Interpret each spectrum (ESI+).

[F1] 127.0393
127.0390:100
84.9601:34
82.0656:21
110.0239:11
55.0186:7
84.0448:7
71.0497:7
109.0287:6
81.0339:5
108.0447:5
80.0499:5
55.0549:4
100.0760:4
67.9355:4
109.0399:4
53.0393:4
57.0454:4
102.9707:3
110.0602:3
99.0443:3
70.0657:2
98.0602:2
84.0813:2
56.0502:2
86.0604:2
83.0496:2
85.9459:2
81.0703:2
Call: Best ion formula, uncertain: C6H7O3+. A better scan would help confirm this. Elutes at 2.2 min.

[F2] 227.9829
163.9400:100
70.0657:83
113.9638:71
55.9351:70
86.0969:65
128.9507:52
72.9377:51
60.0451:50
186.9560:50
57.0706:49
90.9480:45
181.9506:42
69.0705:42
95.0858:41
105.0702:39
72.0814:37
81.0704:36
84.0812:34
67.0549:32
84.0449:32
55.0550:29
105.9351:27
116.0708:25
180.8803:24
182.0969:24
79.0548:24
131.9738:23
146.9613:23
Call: Likely iron adduct ion: FeC6H8N2O4+. Elutes at 2.2 min.

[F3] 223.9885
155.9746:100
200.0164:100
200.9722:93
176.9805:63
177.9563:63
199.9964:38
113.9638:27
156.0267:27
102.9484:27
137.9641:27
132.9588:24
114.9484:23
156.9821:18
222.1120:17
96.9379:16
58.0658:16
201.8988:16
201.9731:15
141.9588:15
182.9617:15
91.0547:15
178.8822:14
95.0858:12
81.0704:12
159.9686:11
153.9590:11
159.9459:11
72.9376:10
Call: Likely inorganic or metal-containing ion. Elutes at 2.1 min.

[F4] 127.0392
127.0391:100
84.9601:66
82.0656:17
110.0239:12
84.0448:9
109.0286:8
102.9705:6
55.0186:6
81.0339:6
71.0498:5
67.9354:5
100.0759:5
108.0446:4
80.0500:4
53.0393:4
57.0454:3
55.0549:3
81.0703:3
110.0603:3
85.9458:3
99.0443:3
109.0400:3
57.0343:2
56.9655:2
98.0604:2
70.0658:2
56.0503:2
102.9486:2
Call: Best ion formula, uncertain: C6H7O3+. A better scan would help confirm this. Elutes at 2.0 min.

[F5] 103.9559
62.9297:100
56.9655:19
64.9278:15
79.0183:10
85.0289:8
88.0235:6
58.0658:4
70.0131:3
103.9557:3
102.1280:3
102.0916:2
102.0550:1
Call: No annotation. Elutes at 2.1 min.

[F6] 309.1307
309.1299:100 "C11H21N2O8+ precursor"
70.0657:44 "C4H8N+"
84.0449:34 "C4H6NO+"
86.0968:31 "C5H12N+"
84.0812:22 "C5H10N+"
72.0814:20 "C4H10N+"
120.0809:13 "C8H10N+"
130.0500:13 "C5H8NO3+"
129.1021:11 "C6H13N2O+"
81.0702:8 "C6H9+"
69.0704:8 "C5H9+"
76.0220:7
67.0547:7 "C5H7+"
95.0858:6 "C7H11+"
85.0287:6 "C4H5O2+"
55.0548:6 "C4H7+"
110.0714:6
93.0703:6 "C7H9+"
76.0398:5 "C2H6NO2+"
84.9600:5
179.0480:5
116.0705:5 "C5H10NO2+"
56.0501:5 "C3H6N+"
109.1014:5 "C8H13+"
107.0857:5 "C8H11+"
57.0705:4 "C4H9+"
95.0494:4 "C6H7O+"
91.0545:4 "C7H7+"
Call: Best ion formula, uncertain: C11H21N2O8+. The call may need more than this one scan. Elutes at 2.2 min.
Structure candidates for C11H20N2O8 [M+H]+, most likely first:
  NC(=O)CCC(NC1OC(CO)C(O)C(O)C1O)C(=O)O (14%)
  NC(=O)CCC(NC1(CO)OC(CO)C(O)C1O)C(=O)O (4%)
  none of these (82%)

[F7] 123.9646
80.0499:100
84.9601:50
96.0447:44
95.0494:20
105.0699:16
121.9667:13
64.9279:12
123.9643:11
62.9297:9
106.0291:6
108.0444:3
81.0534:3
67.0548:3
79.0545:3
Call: Unknown. Elutes at 2.1 min.

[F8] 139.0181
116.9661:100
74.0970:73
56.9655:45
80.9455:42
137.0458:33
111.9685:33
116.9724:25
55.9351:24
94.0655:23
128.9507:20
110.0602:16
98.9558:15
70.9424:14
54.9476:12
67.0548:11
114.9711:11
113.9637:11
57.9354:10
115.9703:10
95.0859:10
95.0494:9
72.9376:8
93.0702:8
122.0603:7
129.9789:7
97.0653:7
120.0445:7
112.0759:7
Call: Likely inorganic or metal-containing ion. A better scan would help confirm this. Elutes at 2.1 min.

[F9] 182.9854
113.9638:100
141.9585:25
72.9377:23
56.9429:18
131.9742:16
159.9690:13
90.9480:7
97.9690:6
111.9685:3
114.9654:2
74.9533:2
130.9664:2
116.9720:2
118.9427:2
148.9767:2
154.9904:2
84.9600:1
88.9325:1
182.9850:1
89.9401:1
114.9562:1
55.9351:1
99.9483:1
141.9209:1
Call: Likely inorganic or metal-containing ion. Elutes at 2.2 min.

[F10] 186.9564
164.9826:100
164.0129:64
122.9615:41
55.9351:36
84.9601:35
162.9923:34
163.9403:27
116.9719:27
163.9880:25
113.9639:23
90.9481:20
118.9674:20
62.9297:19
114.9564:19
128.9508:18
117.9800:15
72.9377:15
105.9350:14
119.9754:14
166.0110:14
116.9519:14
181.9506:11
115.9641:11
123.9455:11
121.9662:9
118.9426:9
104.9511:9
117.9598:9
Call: Likely inorganic or metal-containing ion. Elutes at 2.0 min.

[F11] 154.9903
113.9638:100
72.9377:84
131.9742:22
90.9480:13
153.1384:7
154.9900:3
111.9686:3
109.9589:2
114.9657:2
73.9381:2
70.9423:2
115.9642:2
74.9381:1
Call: Likely inorganic or metal-containing ion. Elutes at 2.2 min.

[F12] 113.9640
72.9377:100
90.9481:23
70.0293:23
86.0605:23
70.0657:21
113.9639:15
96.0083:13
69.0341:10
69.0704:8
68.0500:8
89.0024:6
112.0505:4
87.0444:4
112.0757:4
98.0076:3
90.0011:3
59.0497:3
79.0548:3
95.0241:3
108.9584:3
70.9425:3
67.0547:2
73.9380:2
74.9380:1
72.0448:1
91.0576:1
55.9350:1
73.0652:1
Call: Likely iron adduct ion: FeC2H4NO+. A better scan would help confirm this. Elutes at 2.1 min.

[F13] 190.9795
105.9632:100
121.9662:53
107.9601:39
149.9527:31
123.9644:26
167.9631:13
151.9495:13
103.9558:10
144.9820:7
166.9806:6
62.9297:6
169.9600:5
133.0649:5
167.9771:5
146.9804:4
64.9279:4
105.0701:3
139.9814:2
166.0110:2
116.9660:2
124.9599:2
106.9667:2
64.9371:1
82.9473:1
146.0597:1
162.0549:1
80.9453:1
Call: Likely inorganic or metal-containing ion. Elutes at 2.1 min.

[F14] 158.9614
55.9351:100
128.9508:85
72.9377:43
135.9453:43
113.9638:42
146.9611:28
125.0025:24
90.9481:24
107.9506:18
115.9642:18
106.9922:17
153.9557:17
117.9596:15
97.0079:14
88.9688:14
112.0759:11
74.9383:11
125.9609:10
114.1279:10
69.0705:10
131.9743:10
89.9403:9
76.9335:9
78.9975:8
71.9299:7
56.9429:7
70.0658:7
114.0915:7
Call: Likely inorganic or metal-containing ion. Elutes at 2.2 min.

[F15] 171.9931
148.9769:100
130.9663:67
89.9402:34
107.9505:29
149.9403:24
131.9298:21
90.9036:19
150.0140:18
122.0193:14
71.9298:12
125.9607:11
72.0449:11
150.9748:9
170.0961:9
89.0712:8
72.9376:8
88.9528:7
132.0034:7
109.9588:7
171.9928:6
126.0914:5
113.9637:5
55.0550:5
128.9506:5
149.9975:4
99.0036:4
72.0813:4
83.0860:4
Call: Likely inorganic or metal-containing ion. Elutes at 2.2 min.

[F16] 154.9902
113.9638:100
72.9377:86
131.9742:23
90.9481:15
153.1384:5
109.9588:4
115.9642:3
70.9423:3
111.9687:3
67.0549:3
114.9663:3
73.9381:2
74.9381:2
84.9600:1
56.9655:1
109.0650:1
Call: Likely inorganic or metal-containing ion. Elutes at 2.1 min.

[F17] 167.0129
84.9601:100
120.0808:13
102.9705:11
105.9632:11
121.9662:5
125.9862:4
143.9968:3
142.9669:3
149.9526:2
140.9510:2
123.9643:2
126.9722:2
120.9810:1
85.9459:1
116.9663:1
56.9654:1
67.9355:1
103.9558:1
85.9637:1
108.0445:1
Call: Likely inorganic or metal-containing ion. Elutes at 2.1 min.

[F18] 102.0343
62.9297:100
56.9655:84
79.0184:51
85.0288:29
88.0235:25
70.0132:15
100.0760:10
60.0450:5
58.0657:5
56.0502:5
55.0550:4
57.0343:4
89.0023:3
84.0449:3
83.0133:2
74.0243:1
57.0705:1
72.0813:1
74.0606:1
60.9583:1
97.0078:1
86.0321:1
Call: Best ion formula, uncertain: C7H4N+. This ion alone may not settle the call. Some main peaks are unassigned, so the spectrum may be mixed. Elutes at 2.1 min.

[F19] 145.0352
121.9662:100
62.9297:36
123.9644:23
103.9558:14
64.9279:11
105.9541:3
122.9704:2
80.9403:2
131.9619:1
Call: Likely inorganic or metal-containing ion. Elutes at 2.0 min.

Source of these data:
MS platform: Q Exactive Plus
Sample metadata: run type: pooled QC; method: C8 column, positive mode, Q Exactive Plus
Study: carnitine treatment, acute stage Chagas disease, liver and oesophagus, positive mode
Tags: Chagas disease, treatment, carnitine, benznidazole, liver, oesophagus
